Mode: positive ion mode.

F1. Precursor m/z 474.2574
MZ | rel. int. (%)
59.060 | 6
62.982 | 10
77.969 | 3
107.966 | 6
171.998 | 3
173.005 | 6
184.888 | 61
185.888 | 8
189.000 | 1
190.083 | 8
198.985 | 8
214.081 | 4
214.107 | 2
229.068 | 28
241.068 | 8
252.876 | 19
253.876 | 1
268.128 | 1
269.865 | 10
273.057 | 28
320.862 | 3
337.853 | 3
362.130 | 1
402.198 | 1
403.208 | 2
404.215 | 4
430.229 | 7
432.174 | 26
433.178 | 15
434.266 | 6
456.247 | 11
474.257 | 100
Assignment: Neutral losses: H2O to 456.247. Small ions: 59.060 C2H7N2+. tR 12.1 min.

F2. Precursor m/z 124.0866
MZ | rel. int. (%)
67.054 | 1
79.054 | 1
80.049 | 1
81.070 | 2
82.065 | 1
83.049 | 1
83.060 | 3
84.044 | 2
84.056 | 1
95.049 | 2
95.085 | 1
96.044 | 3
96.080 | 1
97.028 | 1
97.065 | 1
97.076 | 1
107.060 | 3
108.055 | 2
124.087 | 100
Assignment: The ion is C6H10N3+. tR 12.1 min.

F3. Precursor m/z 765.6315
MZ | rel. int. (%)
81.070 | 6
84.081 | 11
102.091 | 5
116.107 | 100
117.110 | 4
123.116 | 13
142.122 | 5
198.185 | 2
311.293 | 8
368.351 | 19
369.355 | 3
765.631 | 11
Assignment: Small ions: 142.122 C8H16NO+, 123.116 C9H15+, 116.107 C6H14NO+, 102.091 C5H12NO+, 84.081 C5H10N+, 81.070 C6H9+. tR 12.1 min.

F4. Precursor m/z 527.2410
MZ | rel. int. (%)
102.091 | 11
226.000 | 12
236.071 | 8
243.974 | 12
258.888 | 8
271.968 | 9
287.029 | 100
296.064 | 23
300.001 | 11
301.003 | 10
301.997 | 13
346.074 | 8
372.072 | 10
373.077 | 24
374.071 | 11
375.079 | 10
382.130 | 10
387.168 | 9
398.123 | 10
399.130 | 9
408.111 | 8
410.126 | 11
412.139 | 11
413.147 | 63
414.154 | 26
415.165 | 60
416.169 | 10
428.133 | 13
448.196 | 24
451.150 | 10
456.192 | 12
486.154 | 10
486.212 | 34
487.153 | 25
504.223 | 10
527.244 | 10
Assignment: Small ions: 102.091 C5H12NO+. tR 12.1 min.

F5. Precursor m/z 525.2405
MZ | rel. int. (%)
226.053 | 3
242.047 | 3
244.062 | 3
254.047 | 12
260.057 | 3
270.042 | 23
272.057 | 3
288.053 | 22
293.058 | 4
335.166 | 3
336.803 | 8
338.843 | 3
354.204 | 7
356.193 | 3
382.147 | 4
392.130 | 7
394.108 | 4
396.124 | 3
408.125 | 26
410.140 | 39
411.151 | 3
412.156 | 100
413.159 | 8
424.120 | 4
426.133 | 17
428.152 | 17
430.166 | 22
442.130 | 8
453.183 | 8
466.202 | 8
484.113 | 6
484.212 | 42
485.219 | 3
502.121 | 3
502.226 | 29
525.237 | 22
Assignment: Formula candidates: C29H37N2O5S+ 0.14. tR 12.3 min.

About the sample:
Source: Alternaria
Instrument: Q Exactive
Preparation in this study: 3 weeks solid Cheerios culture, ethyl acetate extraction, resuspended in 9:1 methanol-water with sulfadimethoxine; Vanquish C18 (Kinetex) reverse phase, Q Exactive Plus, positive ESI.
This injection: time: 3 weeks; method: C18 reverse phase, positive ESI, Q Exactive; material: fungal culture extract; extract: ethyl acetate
Title: Chemical and Genetic Fungal Diversity
